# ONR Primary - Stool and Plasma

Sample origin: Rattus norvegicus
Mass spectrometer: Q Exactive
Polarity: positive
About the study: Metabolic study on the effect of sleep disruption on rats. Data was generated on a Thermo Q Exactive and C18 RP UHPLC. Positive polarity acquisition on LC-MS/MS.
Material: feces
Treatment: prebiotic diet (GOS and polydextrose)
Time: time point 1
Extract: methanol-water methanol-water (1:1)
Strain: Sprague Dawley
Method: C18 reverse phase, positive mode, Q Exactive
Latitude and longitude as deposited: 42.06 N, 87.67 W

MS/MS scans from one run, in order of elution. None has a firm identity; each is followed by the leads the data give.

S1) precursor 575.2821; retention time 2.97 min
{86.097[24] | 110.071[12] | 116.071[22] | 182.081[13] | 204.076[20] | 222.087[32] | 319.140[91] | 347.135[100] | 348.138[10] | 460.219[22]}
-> Small ions: 116.071 C5H10NO2+, 110.071 C5H8N3+, 86.097 C5H12N+. No formula scored well. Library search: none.

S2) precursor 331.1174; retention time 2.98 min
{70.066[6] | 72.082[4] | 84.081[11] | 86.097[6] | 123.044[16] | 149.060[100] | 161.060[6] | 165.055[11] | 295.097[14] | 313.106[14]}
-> Neutral losses: 2 H2O to 295.097. Small ions: 123.044 C7H7O2+, 86.097 C5H12N+, 84.081 C5H10N+, 70.066 C4H8N+. No formula scored well. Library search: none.

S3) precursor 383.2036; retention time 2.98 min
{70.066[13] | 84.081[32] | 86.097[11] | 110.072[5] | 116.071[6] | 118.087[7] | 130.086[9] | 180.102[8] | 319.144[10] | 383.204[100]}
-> Small ions: 130.086 C6H12NO2+, 118.087 C5H12NO2+, 116.071 C5H10NO2+, 110.072 C5H8N3+, 86.097 C5H12N+, 84.081 C5H10N+, 70.066 C4H8N+. No formula scored well. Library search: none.

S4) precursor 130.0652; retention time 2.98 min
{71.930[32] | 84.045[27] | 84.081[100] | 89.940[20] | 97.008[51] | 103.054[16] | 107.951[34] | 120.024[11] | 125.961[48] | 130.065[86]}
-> Tentative composition C9H8N+. This scan alone may not settle the call. Some main peaks are unassigned, so the spectrum may be mixed.

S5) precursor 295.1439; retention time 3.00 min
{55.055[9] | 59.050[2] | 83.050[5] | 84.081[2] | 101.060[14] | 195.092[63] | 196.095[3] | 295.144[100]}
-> Tentatively 5-(2-phenylbenzimidazol-1-yl)pentanoic acid, O=C(O)CCCCn1c(-c2ccccc2)nc2ccccc21 (C18H18N2O2, [M+H]+).
Ranked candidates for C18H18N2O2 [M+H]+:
- 5-(2-phenylbenzimidazol-1-yl)pentanoic acid, O=C(O)CCCCn1c(-c2ccccc2)nc2ccccc21 (0.62)
- 5-(acridin-9-ylamino)pentanoic acid, O=C(O)CCCCNc1c2ccccc2nc2ccccc12 (0.03)
- not listed (0.35)
Assigned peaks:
- 55.055 C4H7+
- 83.050 C5H7O+
- 101.060 C5H9O2+
- 195.092 C13H11N2+
- 295.144 C18H19N2O2+ precursor

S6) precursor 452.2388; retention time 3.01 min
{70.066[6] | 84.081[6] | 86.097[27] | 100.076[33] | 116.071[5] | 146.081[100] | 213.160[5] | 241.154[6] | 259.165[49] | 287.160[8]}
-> C22H34N3O7+; most likely C22H33N3O7 as [M+H]+. No structure assigned. Likely class: Carboxylic acids and derivatives.
Assigned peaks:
- 70.066 C4H8N+
- 84.081 C5H10N+
- 86.097 C5H12N+
- 100.076 C5H10NO+
- 116.071 C5H10NO2+
- 146.081 C6H12NO3+
- 213.160 C11H21N2O2+
- 241.154 C12H21N2O3+
- 259.165 C12H23N2O4+
- 287.160 C13H23N2O5+

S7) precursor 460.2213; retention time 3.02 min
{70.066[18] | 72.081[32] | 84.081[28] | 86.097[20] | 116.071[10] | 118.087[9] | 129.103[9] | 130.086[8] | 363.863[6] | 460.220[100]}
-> Tentative composition C25H31N3NaO4+. This scan alone may not settle the call.
Ranked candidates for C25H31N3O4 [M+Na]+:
- Dicoumaroyl Spermidine, O=C(C=Cc1ccc(O)cc1)NCCCCNCCCNC(=O)C=Cc1ccc(O)cc1 (0.09)
- O=C1CC(c2ccc(O)cc2)NCCCN(C(=O)C=Cc2ccc(O)cc2)CCCCN1 (0.08)
- Lunarine, O=C1CCC23C=CC(=O)NCCCCNCCCNC(=O)C=Cc4ccc(c2c4)OC3C1 (0.05)
- not listed (0.78)
Assigned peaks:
- 70.066 C4H8N+
- 72.081 C4H10N+
- 84.081 C5H10N+
- 86.097 C5H12N+
- 116.071 C5H10NO2+
- 118.087 C5H12NO2+
- 129.103 C6H13N2O+
- 130.086 C6H12NO2+
- 460.220 C25H31N3NaO4+ precursor

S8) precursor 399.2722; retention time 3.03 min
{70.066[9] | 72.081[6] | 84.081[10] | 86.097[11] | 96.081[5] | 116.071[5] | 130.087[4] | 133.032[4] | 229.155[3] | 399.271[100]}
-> Small ions: 130.087 C6H12NO2+, 116.071 C5H10NO2+, 96.081 C6H10N+, 86.097 C5H12N+, 84.081 C5H10N+, 72.081 C4H10N+, 70.066 C4H8N+. No formula scored well. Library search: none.
